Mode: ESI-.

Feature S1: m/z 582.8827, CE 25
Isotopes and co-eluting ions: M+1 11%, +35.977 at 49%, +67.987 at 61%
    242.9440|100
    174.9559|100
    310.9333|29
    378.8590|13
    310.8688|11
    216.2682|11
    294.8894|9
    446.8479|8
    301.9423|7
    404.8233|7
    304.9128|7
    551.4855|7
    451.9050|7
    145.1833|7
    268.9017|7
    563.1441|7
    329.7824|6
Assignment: Reads as inorganic or metal-containing ion. Elutes at 219 s.

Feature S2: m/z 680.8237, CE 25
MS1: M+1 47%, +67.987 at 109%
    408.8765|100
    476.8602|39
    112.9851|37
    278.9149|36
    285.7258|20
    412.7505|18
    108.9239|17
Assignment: Reads as inorganic or metal-containing ion. Elutes at 216 s.

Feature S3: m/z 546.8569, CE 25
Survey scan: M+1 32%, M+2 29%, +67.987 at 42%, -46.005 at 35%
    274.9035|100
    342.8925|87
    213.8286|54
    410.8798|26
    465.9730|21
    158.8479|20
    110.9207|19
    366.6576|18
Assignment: Reads as inorganic or metal-containing ion. Elutes at 218 s.

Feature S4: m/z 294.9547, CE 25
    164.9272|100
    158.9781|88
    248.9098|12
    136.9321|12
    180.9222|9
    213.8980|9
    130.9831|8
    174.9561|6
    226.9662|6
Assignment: Reads as inorganic or metal-containing ion. The spectrum may be mixed. Elutes at 214 s.

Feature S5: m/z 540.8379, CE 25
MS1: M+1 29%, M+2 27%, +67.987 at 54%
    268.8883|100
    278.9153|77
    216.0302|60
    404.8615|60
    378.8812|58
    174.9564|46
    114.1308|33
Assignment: Reads as inorganic or metal-containing ion. Elutes at 215 s.

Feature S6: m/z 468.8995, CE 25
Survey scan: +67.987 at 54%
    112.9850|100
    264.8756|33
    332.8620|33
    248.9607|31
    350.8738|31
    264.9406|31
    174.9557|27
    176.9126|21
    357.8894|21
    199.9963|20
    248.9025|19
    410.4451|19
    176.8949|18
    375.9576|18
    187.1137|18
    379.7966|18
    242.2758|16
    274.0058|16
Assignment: Reads as inorganic or metal-containing ion. Elutes at 220 s.

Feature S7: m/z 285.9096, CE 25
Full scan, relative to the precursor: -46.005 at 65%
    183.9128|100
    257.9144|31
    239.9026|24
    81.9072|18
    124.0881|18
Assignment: Reads as inorganic or metal-containing ion. Elutes at 216 s.

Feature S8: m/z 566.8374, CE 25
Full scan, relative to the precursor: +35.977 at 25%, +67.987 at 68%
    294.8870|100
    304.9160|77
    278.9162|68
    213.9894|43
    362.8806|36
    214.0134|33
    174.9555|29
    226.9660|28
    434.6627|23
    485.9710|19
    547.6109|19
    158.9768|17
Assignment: Reads as inorganic or metal-containing ion. Elutes at 218 s.

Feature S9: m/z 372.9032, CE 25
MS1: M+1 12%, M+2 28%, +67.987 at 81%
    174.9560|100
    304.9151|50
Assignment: Reads as inorganic or metal-containing ion. Elutes at 216 s.

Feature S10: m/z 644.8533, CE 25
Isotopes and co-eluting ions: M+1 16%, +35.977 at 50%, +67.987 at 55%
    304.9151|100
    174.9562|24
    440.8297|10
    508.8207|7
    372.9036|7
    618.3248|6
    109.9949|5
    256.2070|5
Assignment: Reads as inorganic or metal-containing ion. Elutes at 217 s.

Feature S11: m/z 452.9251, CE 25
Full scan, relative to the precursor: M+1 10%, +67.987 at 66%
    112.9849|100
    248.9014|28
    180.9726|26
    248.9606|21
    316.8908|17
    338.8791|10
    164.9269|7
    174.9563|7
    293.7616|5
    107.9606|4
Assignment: Reads as inorganic or metal-containing ion. Elutes at 214 s.

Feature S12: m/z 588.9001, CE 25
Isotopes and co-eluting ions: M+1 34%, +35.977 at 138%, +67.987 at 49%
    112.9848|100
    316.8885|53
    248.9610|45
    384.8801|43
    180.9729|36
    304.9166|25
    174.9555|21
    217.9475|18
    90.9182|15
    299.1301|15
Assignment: Reads as inorganic or metal-containing ion. Elutes at 218 s.

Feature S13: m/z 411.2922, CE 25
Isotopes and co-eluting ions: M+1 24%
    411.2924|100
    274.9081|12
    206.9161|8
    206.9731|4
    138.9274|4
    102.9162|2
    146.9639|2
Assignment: Tentative composition C27H39O3-. Elutes at 214 s.

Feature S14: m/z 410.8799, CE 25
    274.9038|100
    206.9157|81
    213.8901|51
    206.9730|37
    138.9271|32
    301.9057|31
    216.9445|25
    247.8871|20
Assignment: Reads as inorganic or metal-containing ion. The spectrum may be mixed. Elutes at 216 s.

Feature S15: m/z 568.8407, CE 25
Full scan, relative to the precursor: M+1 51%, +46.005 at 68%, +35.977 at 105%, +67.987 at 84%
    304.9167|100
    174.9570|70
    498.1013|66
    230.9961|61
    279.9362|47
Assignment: Reads as inorganic or metal-containing ion. Elutes at 216 s.

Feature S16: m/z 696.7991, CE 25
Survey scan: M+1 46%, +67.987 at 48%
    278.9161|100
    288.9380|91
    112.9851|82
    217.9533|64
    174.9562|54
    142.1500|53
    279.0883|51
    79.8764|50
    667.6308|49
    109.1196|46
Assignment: Reads as inorganic or metal-containing ion. Elutes at 219 s.

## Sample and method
Organism: Homo sapiens
Instrument: ABI Sciex 6600 TripleTOF
Preparation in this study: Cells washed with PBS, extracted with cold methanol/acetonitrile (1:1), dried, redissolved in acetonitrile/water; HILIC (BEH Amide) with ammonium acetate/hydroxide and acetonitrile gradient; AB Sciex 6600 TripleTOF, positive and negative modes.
Genotype: wild type
Strain: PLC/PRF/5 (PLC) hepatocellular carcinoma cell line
Material: Cultured cells
Sample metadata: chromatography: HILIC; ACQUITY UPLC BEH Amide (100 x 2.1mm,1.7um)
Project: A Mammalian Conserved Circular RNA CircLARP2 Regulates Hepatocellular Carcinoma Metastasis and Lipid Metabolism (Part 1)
